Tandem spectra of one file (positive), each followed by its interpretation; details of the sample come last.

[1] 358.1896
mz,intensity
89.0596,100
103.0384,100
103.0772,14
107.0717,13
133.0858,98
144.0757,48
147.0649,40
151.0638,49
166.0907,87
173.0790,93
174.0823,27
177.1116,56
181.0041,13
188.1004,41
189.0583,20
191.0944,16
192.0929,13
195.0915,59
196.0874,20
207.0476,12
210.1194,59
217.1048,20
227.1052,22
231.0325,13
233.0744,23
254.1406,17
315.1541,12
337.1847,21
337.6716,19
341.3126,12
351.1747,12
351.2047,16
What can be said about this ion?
By mass alone: 144.0757 C5H10N3O2+, 133.0858 C6H13O3+, 103.0384 C4H7O3+, 89.0596 C4H9O2+. Often a marker: 133.0858 (polyethylene glycol unit), 89.0596 (polyethylene glycol unit); isomers are possible. Observed at 3.1 min.

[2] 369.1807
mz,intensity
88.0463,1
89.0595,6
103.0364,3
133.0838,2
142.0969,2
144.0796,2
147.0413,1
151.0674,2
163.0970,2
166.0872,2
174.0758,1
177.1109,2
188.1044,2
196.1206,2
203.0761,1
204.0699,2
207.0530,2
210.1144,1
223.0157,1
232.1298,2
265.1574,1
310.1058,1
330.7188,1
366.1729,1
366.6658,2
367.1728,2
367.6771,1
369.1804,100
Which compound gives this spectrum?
C21H25N2O4+; most likely C21H24N2O4 as [M+H]+. No structure assigned. Observed at 3.1 min.

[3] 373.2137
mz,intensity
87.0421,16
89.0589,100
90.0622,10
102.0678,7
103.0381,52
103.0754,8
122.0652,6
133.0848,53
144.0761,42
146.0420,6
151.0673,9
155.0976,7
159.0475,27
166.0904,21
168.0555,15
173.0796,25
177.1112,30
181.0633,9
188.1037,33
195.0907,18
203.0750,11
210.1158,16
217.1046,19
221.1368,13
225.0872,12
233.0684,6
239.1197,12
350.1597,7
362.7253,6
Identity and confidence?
By mass alone: 103.0754 C5H11O2+, 103.0381 C4H7O3+, 89.0589 C4H9O2+. Often a marker: 89.0589 (polyethylene glycol unit); isomers are possible. Observed at 3.2 min.

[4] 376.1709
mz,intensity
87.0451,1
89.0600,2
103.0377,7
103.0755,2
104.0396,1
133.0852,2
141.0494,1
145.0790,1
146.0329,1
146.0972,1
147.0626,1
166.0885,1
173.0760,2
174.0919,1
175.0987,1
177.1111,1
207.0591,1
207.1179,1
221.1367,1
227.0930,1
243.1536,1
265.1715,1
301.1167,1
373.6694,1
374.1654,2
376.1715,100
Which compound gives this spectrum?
By mass alone: 103.0755 C5H11O2+, 103.0377 C4H7O3+, 89.0600 C4H9O2+. Often a marker: 89.0600 (polyethylene glycol unit); isomers are possible. Observed at 3.2 min.

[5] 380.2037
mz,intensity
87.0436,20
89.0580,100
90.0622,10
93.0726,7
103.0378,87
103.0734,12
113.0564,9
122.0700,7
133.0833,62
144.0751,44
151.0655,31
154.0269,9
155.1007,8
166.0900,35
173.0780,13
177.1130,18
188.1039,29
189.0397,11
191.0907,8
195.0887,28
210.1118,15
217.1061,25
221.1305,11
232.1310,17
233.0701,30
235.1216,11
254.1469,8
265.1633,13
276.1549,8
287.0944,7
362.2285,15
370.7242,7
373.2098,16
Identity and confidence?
By mass alone: 144.0751 C5H10N3O2+, 122.0700 C6H8N3+, 103.0378 C4H7O3+, 87.0436 C4H7O2+. Observed at 3.2 min.

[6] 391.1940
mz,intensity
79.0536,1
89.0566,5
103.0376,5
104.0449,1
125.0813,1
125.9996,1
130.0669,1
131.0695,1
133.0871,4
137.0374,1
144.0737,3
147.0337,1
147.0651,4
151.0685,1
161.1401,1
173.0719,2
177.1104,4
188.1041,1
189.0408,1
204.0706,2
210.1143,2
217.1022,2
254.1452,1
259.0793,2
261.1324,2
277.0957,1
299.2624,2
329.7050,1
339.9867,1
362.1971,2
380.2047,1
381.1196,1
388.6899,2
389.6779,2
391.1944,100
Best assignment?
By mass alone: 103.0376 C4H7O3+, 79.0536 C6H7+. Observed at 3.2 min.

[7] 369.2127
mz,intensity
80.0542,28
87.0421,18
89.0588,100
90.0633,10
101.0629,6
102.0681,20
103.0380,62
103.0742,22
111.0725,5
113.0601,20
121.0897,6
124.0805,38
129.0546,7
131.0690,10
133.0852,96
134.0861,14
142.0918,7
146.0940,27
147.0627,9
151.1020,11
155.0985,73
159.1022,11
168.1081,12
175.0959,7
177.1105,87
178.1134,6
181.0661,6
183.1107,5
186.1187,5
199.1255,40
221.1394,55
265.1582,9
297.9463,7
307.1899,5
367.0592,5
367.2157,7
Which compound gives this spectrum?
Reads as magnesium adduct ion (MgC15H36NO5Cl+). Estimated probability 0.52. Observed at 3.2 min.

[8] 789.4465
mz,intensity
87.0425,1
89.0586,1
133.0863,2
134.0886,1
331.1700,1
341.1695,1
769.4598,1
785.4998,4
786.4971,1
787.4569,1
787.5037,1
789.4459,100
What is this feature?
Composition C34H70NaO18+; not identified further. Another ion of the same compound would help confirm this. Observed at 3.2 min.

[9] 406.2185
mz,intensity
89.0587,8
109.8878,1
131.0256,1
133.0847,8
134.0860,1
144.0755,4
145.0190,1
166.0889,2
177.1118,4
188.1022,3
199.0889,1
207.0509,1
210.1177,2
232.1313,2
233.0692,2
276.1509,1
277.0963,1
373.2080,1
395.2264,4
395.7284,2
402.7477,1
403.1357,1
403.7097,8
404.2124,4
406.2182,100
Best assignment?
Reads as magnesium adduct ion (MgC16H35N4O4Cl+). Estimated probability 0.51. Observed at 3.2 min.

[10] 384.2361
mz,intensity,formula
80.0538,26,
87.0425,13,C4H7O2+
89.0587,98,C4H9O2+
90.0637,6,
102.0668,21,
103.0378,37,C4H7O3+
103.0728,5,
111.0713,2,
117.0895,2,
120.0790,3,
124.0795,25,
131.0651,3,
133.0854,100,C6H13O3+
134.0863,5,
146.0934,5,
147.0614,5,
155.0993,30,
168.1131,3,
173.0775,10,
175.0974,4,
177.1109,49,C8H17O4+
178.1126,4,
190.1168,5,
199.1249,12,
219.1244,2,
221.1387,12,C13H19NO2+•
235.1138,2,
243.1602,3,
265.1608,3,
321.2128,2,
384.2380,4,C20H34NO6+ precursor
Identity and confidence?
Tentative composition C20H34NO6+. This spectrum alone may not be enough to confirm it. Estimated probability 0.54. Observed at 3.2 min.

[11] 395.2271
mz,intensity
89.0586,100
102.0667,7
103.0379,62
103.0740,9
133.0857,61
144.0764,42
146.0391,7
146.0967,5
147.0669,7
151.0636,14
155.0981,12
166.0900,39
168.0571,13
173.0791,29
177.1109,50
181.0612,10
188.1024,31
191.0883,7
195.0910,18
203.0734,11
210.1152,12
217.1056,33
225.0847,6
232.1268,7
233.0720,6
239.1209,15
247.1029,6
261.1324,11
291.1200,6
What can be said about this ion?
By mass alone: 133.0857 C6H13O3+, 103.0379 C4H7O3+, 89.0586 C4H9O2+. Often a marker: 133.0857 (polyethylene glycol unit), 89.0586 (polyethylene glycol unit); isomers are possible. Observed at 3.2 min.

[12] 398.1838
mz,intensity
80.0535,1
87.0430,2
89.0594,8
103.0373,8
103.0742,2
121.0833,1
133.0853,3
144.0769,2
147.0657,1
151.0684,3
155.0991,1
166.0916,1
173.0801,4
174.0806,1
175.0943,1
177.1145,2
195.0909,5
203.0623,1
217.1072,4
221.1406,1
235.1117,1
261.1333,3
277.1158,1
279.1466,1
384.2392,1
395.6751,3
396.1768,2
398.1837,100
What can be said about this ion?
Reads as magnesium adduct ion (MgC18H32NO5S+). Estimated probability 0.53. Observed at 3.2 min.

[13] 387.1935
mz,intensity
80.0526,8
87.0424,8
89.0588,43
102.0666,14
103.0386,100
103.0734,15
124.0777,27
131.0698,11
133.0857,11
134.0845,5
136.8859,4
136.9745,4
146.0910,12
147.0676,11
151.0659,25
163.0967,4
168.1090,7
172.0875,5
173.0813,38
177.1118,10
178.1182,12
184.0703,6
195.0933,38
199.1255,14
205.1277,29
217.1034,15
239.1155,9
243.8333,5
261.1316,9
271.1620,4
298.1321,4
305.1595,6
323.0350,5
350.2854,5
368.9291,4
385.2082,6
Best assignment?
Reads as magnesium adduct ion (MgC17H33NO5S+). Estimated probability 0.57. Observed at 3.2 min.

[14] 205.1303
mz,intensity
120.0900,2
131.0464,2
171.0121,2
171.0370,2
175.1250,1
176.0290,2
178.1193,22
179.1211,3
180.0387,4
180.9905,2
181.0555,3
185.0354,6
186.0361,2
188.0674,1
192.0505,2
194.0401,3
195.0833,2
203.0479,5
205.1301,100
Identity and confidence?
Composition C10H18N2NaO+; not identified further. This scan alone may not settle the call. Observed at 3.2 min.

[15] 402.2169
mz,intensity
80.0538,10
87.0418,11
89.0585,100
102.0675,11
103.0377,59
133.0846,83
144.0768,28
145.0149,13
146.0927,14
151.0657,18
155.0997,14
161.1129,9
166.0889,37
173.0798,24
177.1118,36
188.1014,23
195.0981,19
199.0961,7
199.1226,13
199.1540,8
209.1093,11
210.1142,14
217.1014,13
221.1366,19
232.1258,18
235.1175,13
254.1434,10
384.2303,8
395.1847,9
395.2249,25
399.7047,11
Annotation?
Reads as magnesium adduct ion (MgC12H34N4O9+). Estimated probability 0.68. Observed at 3.2 min.

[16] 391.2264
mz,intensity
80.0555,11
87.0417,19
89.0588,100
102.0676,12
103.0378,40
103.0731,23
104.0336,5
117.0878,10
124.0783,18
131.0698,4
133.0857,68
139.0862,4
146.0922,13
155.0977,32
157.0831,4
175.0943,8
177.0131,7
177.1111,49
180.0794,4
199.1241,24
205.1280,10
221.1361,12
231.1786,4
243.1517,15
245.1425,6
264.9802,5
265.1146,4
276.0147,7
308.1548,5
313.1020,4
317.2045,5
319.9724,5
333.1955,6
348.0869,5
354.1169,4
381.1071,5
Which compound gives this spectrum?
Reads as magnesium adduct ion (MgC14H36N2O7Na+). Estimated probability 0.58. Observed at 3.3 min.

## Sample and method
Source: Homo sapiens
Acquired on: maXis impact HD
Study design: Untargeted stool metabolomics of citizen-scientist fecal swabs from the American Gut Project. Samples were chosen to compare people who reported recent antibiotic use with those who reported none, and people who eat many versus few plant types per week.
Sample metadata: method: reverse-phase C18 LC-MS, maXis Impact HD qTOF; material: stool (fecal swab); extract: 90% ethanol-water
Dataset: American Gut Phase 1 - Metabolomics
